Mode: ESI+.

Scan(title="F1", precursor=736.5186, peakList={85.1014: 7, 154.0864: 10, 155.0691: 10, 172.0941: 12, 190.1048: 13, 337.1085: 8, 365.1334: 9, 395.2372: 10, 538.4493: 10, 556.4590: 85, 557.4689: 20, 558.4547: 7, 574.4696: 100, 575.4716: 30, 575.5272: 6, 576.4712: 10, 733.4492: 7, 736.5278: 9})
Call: Tentative composition C36H75NNaO12+. Another ion of the same compound would help confirm this. Retention 445 s.

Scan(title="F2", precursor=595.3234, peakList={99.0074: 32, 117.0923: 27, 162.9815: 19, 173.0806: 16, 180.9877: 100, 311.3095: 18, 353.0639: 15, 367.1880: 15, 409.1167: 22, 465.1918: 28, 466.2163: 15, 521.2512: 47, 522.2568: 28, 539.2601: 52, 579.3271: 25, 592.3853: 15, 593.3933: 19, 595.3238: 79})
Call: Tentative composition C33H48NaO8+. Retention 446 s.

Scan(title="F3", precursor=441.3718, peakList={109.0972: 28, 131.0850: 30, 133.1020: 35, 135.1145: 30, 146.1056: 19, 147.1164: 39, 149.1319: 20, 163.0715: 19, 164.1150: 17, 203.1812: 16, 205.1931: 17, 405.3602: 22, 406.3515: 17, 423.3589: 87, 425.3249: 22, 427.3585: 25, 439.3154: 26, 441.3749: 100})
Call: Tentative composition C30H49O2+. Retention 448 s.

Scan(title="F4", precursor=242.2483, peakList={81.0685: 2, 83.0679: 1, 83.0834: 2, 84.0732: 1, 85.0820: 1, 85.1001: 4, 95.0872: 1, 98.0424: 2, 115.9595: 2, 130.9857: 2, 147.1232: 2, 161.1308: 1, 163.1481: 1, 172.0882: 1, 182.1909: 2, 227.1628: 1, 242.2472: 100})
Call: Tentative composition C15H32NO+. A better scan would help confirm this. Retention 449 s.

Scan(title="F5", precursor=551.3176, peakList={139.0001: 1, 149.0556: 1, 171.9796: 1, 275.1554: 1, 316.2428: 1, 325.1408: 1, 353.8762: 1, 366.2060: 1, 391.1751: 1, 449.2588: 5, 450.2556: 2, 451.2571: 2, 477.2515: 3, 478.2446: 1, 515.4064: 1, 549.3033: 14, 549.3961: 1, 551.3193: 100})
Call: Tentative composition C28H48NaO9+. Another ion of the same compound would help confirm this. Retention 449 s.

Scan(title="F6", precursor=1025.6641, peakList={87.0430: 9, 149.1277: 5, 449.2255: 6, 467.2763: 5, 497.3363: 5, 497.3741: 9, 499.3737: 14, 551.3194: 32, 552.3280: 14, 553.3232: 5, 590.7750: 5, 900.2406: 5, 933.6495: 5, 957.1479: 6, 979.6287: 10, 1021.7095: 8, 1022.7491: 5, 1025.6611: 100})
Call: Small ions: 149.1277 C6H17N2O2+. Retention 449 s.

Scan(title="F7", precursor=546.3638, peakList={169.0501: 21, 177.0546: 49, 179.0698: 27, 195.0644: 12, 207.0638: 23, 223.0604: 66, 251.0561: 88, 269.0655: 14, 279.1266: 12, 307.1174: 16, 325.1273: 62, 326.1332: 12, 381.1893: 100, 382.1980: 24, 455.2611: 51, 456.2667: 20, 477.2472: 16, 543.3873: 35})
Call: Tentative composition C28H52NO9+. Another ion of the same compound would help confirm this. Much of the strong signal is not assigned to this ion. Retention 451 s.

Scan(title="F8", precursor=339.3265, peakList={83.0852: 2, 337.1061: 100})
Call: Composition C22H43O2+; not identified further. A better scan would help confirm this. Much of the strong signal is not assigned to this ion. Retention 451 s.

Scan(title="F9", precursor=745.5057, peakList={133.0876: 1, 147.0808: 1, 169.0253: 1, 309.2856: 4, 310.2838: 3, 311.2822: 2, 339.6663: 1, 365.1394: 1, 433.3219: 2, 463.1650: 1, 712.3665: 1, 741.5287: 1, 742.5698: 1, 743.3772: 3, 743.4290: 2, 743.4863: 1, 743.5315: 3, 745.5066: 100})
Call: Tentative composition C38H74NaO12+. A better scan would help confirm this. Retention 453 s.

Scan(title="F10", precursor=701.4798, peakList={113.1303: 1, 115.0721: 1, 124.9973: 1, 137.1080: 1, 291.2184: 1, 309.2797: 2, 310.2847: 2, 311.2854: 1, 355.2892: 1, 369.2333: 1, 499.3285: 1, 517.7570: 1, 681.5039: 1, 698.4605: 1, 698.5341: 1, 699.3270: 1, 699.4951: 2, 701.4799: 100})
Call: Tentative composition C36H70NaO11+. A better scan would help confirm this. Retention 454 s.

Scan(title="F11", precursor=740.5536, peakList={89.0575: 20, 133.0883: 24, 233.1376: (8, "C11H21O5+"), 281.1195: 8, 299.1229: 8, 309.2789: (100, "C20H37O2+"), 310.2813: 33, 312.2911: (8, "C19H38NO2+"), 337.1040: 16, 431.2436: 8, 601.4360: 8, 603.6540: 9, 723.5240: (11, "C38H75O12+"), 729.4698: 19, 729.9662: 15, 737.5109: 12, 738.4594: 9, 740.5571: (44, "precursor")})
Call: Tentative composition C38H78NO12+. A better scan would help confirm this. (p = 0.79). Retention 454 s.

Scan(title="F12", precursor=696.5250, peakList={87.0415: 5, 89.0407: 3, 89.0579: 5, 101.0692: 5, 117.0902: 3, 133.0877: 7, 309.1911: 3, 309.2789: (100, "C20H37O2+"), 310.2825: 17, 337.0972: 3, 374.7858: 3, 577.3772: 3, 679.4930: 11, 680.5139: 6, 684.9478: 4, 685.4257: 5, 685.9394: 6, 696.5234: (47, "precursor")})
Call: [M+NH4]+ of C36H70O11; a weak lead is CCCCCCCCC=CCCCCCCCC(=O)OCCOCCOCCOCCOCCOCCOCCOCCOCCO or something close to it. Likely class: Fatty Acyls. A better scan would help confirm this. (p = 0.63). Retention 455 s.
Ranked candidates for C36H70O11 [M+NH4]+: 0.63 CCCCCCCCC=CCCCCCCCC(=O)OCCOCCOCCOCCOCCOCCOCCOCCOCCO; 0.37 other

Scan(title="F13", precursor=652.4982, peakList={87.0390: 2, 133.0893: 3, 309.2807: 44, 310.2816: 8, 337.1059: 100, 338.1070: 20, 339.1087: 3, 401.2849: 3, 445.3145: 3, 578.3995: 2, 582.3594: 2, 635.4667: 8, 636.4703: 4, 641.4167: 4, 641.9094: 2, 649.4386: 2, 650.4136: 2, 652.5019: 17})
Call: Composition C34H70NO10+; not identified further. Retention 457 s.

Scan(title="F14", precursor=608.4726, peakList={89.0597: 7, 122.8518: 5, 133.0844: 6, 301.2304: 6, 309.2784: (100, "C20H37O2+"), 310.2834: 23, 367.1146: 4, 401.2864: 5, 456.1628: 4, 489.3497: 7, 591.4484: (21, "C32H63O9+"), 593.3918: 5, 597.3797: 18, 597.8829: 15, 598.3867: 5, 605.3311: 8, 605.3952: 8, 608.4680: (37, "precursor")})
Call: Tentative composition C32H66NO9+. (p = 0.58). Retention 458 s.

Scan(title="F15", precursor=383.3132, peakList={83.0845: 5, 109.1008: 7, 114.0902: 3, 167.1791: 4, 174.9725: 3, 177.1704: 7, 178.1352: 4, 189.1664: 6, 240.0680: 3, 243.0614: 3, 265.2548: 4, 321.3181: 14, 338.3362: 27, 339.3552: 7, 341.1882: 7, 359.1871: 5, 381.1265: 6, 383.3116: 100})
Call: Small ions: 167.1791 C12H23+, 109.1008 C8H13+, 83.0845 C6H11+. Retention 458 s.

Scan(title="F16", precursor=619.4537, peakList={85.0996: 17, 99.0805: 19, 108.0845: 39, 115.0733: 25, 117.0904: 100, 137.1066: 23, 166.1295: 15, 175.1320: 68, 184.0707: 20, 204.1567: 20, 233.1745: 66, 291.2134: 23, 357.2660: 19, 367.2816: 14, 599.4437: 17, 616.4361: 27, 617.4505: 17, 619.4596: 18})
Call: Small ions: 137.1066 C8H13N2+, 99.0805 C6H11O+. Retention 458 s.

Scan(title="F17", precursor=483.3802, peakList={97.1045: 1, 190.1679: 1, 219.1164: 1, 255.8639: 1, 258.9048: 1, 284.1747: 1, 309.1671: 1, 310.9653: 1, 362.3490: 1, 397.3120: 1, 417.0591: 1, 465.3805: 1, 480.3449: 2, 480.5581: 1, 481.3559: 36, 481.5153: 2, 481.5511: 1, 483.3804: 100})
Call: Tentative composition C30H52NaO3+. A better scan would help confirm this. Retention 459 s.

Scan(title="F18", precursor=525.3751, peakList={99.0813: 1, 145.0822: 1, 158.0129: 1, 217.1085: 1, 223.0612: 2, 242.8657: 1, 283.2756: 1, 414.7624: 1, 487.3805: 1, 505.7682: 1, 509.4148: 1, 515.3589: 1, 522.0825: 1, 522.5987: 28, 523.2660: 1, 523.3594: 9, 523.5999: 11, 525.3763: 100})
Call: Tentative composition C28H54NaO7+. A better scan would help confirm this. Retention 460 s.

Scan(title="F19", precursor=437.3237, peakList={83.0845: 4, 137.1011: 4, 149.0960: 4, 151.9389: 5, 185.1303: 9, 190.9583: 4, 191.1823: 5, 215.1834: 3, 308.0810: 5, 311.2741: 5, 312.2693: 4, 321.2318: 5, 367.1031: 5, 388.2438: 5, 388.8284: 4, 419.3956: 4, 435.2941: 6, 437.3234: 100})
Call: Tentative composition C26H45O5+. A better scan would help confirm this. Retention 462 s.

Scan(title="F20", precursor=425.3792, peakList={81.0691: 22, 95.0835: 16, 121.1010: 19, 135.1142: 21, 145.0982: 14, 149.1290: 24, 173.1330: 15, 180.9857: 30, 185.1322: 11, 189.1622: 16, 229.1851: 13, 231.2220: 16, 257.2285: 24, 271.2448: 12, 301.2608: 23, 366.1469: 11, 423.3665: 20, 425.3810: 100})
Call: Small ions: 173.1330 C13H17+, 121.1010 C9H13+, 81.0691 C6H9+. Retention 462 s.

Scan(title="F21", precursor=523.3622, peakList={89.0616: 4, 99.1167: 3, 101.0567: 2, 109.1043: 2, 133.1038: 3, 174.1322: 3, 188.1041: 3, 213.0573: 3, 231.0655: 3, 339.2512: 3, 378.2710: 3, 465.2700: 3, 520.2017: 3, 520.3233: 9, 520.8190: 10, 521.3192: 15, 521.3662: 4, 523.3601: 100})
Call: Tentative composition C30H51O7+. A better scan would help confirm this. Retention 463 s.

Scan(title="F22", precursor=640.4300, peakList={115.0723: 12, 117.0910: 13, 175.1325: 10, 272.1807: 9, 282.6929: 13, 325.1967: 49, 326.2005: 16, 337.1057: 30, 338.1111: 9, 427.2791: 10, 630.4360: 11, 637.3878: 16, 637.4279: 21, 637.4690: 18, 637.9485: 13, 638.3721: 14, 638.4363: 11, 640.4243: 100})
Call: Small ions: 117.0910 C6H13O2+. Retention 465 s.

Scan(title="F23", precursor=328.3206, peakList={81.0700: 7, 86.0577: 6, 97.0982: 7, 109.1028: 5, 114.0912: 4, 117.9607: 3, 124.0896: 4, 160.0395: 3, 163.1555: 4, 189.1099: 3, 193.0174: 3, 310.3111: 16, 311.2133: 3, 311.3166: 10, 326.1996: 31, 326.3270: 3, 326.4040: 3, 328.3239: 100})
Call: Mass differences fit H2O to 310.3111. Small ions: 81.0700 C6H9+. Retention 466 s.

Scan(title="F24", precursor=383.3520, peakList={107.0803: 5, 109.1002: (100, "C8H13+"), 110.1038: 8, 114.0984: 5, 121.0981: 8, 123.1165: (8, "C9H15+"), 127.1110: (17, "C8H15O+"), 170.1068: 4, 237.1898: 4, 240.2372: 5, 268.2577: 5, 338.3372: 14, 339.3441: 5, 353.1770: 4, 357.8683: 4, 381.0954: 6, 381.3193: 5, 381.4192: 4})
Call: Composition C24H47O3+; not identified further. A better scan would help confirm this. (p = 0.97). Retention 467 s.

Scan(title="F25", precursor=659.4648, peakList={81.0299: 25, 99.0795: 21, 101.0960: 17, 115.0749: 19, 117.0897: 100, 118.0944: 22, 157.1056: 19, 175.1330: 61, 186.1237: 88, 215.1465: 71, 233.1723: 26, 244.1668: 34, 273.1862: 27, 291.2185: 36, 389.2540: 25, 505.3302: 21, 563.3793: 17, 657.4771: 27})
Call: Small ions: 101.0960 C6H13O+. Retention 470 s.

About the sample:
Organism or sample type: Homo sapiens
Instrument: maXis
Study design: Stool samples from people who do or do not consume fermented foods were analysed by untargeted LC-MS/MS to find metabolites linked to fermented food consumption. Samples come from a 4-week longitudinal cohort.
Material: feces
Data set: Danone fermentation study
MassIVE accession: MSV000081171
